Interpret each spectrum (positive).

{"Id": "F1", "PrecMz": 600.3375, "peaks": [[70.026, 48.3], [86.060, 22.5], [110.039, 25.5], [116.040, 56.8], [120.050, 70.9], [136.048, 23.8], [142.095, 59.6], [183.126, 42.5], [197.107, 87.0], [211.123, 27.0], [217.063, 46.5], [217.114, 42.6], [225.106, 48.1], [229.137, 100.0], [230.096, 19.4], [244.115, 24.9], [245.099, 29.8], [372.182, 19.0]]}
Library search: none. No formula scored well. By mass alone: 86.060 C4H8NO+. Retention 201 s.

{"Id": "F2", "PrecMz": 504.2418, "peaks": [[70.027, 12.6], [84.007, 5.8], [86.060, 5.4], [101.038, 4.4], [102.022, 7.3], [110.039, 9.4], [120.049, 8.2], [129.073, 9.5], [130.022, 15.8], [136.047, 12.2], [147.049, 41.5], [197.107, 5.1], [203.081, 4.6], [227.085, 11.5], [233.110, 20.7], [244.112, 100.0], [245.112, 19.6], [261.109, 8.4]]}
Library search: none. No formula scored well. By mass alone: 86.060 C4H8NO+, 84.007 C3H2NO2+. Retention 153 s.

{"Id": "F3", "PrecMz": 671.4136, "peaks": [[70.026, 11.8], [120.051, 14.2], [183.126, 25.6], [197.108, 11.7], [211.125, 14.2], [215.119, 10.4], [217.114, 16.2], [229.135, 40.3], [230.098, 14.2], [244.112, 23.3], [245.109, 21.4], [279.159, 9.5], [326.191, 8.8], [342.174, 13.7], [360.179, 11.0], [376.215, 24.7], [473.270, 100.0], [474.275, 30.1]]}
Ion formula probably C35H55N6O7+. This spectrum alone may not be enough to confirm it. Retention 211 s.

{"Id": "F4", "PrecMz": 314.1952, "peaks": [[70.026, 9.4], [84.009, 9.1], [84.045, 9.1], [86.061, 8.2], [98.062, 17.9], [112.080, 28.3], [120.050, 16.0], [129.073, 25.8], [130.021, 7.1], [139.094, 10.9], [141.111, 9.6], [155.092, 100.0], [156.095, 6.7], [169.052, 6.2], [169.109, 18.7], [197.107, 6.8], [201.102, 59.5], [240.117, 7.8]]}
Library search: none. No formula scored well. By mass alone: 84.045 C4H6NO+, 84.009 C3H2NO2+. Retention 153 s.

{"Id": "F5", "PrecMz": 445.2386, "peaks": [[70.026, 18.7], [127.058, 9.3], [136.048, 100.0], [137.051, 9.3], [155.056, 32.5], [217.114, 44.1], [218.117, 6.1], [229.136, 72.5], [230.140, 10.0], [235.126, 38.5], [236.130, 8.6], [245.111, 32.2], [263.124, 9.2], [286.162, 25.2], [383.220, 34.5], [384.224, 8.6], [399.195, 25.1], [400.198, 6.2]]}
Probably not a sample metabolite as such: magnesium adduct ion, MgC17H38N2O8Na+. Retention 206 s.

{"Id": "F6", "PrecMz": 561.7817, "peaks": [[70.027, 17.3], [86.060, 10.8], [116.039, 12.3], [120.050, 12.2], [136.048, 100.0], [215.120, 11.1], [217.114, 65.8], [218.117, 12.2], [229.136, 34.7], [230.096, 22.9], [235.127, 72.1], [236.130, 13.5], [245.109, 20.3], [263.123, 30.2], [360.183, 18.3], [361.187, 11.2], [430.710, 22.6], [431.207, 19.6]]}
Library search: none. No formula scored well. By mass alone: 86.060 C4H8NO+. Retention 198 s.

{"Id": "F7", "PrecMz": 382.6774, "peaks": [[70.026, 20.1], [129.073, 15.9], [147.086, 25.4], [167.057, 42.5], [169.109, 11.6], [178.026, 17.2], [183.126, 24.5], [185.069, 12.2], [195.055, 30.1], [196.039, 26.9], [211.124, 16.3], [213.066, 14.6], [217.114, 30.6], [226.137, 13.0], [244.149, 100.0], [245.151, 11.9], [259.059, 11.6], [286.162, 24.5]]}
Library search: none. No formula scored well. Retention 143 s.

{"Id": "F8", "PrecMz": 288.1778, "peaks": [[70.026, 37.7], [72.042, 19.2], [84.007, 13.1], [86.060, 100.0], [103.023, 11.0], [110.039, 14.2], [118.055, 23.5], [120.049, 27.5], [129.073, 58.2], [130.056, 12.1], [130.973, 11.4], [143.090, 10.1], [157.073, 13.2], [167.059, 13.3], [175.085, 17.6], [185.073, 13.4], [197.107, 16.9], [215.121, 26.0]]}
Probably not a sample metabolite as such: magnesium adduct ion, MgC11H26N3O4+. Retention 144 s.

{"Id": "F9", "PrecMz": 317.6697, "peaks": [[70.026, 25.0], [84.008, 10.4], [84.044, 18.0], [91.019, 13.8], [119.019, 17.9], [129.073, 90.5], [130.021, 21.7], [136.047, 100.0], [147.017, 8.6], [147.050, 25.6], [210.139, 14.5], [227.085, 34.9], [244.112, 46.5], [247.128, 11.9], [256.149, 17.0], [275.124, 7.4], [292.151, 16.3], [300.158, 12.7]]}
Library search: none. No formula scored well. By mass alone: 84.044 C4H6NO+, 84.008 C3H2NO2+. Often a marker: 84.044 (glutamate or glutamine fragment); isomers are possible. Retention 134 s.

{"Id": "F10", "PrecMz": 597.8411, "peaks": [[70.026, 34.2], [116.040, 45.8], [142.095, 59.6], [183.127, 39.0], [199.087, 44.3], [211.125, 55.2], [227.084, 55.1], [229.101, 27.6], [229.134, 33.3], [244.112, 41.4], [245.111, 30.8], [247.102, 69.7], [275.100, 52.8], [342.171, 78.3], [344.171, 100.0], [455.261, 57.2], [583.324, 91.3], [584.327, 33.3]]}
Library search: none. No formula scored well. Retention 214 s.

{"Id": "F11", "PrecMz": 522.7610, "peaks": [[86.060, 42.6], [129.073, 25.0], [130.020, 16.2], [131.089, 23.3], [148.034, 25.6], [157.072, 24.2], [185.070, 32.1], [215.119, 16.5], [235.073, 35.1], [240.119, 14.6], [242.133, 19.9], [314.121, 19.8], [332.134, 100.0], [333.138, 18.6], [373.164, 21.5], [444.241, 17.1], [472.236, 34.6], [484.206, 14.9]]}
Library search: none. No formula scored well. By mass alone: 86.060 C4H8NO+. Retention 140 s.

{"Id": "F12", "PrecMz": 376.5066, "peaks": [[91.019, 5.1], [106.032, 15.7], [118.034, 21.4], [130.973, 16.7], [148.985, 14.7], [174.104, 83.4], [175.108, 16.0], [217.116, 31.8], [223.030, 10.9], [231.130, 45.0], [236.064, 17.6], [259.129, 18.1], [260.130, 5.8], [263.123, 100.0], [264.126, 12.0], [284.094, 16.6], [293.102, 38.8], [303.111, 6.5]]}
Reads as inorganic or metal-containing ion. A better scan would help confirm this. Retention 217 s.

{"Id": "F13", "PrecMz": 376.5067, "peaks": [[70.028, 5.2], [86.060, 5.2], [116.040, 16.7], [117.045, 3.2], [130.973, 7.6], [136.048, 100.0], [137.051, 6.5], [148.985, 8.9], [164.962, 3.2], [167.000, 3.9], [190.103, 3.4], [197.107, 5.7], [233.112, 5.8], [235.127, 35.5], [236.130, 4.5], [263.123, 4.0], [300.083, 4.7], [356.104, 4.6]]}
Reads as inorganic or metal-containing ion. A better scan would help confirm this. Retention 127 s.

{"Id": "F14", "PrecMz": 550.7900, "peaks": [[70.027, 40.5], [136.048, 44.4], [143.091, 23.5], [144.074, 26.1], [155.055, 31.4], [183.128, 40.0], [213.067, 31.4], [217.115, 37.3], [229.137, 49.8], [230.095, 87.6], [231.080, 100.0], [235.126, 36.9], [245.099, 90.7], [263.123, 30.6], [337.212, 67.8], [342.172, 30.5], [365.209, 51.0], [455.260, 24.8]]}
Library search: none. No formula scored well. Retention 200 s.

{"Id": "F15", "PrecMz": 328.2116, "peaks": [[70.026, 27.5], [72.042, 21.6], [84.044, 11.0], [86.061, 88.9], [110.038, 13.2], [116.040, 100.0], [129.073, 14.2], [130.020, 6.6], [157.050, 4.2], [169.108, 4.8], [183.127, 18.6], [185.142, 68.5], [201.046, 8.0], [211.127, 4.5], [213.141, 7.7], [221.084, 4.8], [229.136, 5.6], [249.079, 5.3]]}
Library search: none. No formula scored well. By mass alone: 86.061 C4H8NO+, 84.044 C4H6NO+. Retention 141 s.

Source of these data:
Source: Staphylococcus sp.
MS platform: impact HD
Preparation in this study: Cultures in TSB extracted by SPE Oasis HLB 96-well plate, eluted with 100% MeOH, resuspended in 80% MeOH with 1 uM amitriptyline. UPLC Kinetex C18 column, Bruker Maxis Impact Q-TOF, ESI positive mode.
Material: culture extract of skin isolate
Extract: SPE HLB, 100% MeOH elution
Medium: TSB
Setting: human skin isolate
Dataset: Human Skin Microbiome Isolates
Keywords: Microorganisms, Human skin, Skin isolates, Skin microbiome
